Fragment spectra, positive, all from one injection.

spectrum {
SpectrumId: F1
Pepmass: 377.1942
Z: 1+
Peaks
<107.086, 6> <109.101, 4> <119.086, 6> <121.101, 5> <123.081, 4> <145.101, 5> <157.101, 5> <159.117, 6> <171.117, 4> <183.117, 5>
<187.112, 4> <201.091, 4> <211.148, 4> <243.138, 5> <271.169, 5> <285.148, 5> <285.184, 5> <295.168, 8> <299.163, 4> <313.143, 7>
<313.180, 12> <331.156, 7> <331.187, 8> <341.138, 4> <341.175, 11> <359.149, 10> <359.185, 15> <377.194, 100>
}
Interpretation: Small ions: 171.117 C13H15+, 159.117 C12H15+, 123.081 C8H11O+, 121.101 C9H13+, 119.086 C9H11+, 109.101 C8H13+, 107.086 C8H11+. No formula scored well. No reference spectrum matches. Retention time: 7.0 min.

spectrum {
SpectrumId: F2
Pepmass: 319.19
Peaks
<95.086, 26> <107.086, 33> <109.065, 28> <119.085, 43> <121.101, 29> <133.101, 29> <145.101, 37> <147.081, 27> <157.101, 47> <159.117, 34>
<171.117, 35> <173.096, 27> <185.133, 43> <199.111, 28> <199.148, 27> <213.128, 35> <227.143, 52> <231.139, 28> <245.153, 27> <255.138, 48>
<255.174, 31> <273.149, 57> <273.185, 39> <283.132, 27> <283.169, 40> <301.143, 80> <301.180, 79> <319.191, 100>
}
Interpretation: Small ions: 171.117 C13H15+, 159.117 C12H15+, 133.101 C10H13+, 121.101 C9H13+, 119.085 C9H11+, 109.065 C7H9O+, 107.086 C8H11+, 95.086 C7H11+. No formula scored well. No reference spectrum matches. Retention time: 7.0 min.

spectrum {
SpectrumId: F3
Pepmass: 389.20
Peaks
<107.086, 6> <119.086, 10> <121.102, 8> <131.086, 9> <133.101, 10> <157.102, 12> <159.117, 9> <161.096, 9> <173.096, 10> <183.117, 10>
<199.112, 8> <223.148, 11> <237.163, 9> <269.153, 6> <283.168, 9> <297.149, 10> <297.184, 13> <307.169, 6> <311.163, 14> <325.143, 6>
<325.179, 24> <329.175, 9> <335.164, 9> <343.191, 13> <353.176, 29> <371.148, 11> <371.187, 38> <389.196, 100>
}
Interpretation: Reads as metal adduct ion. Confidence 0.61. Retention time: 7.1 min.

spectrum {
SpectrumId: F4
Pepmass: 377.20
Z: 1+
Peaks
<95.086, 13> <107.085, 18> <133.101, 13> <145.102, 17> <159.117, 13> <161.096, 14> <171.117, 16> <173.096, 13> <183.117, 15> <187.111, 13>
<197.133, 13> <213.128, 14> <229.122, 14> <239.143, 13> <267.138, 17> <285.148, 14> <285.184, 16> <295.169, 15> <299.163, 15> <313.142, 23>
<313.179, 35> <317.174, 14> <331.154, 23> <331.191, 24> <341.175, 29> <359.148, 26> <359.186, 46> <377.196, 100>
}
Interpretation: Probably not a sample metabolite as such: calcium adduct ion, CaC17H36NO3Cl+. Confidence 0.52. Retention time: 7.1 min.

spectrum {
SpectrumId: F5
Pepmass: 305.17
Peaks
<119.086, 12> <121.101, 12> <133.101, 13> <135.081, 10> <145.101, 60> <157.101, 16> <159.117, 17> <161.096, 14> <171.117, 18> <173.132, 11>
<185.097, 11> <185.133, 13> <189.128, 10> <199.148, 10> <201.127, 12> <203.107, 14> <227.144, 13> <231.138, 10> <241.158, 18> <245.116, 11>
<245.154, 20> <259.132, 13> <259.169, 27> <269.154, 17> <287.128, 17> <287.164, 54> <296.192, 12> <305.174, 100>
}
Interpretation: Probably not a sample metabolite as such: calcium adduct ion, CaC13H31NO2S+. Confidence 0.53. Retention time: 7.1 min.

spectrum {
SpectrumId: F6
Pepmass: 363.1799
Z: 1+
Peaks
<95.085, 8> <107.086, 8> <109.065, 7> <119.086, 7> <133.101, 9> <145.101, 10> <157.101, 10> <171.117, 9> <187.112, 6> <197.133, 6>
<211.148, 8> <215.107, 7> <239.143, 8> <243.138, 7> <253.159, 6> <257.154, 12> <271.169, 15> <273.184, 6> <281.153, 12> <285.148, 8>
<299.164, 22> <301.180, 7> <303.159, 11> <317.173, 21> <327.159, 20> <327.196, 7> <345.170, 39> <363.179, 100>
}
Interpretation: Small ions: 171.117 C13H15+, 133.101 C10H13+, 119.086 C9H11+, 109.065 C7H9O+, 107.086 C8H11+, 95.085 C7H11+. No formula scored well. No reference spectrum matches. Retention time: 7.1 min.

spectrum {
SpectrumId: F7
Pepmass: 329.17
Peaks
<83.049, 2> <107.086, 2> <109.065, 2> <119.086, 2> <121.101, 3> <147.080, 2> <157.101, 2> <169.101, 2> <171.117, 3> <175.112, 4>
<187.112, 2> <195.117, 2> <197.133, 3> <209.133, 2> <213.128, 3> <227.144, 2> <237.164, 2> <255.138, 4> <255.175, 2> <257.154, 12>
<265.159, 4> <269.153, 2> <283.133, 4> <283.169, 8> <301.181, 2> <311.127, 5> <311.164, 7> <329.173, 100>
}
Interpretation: Small ions: 171.117 C13H15+, 169.101 C13H13+, 121.101 C9H13+, 119.086 C9H11+, 109.065 C7H9O+, 107.086 C8H11+, 83.049 C5H7O+. No formula scored well. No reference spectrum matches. Retention time: 7.1 min.

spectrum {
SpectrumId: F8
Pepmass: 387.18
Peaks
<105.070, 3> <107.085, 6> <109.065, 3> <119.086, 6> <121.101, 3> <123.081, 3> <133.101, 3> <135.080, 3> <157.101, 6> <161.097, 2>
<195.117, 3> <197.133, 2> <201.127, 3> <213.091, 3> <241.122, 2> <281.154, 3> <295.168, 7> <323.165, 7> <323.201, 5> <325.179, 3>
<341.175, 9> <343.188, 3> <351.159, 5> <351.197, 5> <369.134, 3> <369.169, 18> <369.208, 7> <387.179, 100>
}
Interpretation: Small ions: 135.080 C9H11O+, 133.101 C10H13+, 123.081 C8H11O+, 121.101 C9H13+, 119.086 C9H11+, 109.065 C7H9O+, 107.085 C8H11+, 105.070 C8H9+. No formula scored well. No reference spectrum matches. Retention time: 7.1 min.

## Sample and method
Source given for the study: environmental samples
MS platform: Q Exactive
Method: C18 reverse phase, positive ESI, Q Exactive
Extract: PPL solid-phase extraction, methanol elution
Material: seawater dissolved organic matter
Latitude and longitude as deposited: 34.85 N, 121.42 W
Data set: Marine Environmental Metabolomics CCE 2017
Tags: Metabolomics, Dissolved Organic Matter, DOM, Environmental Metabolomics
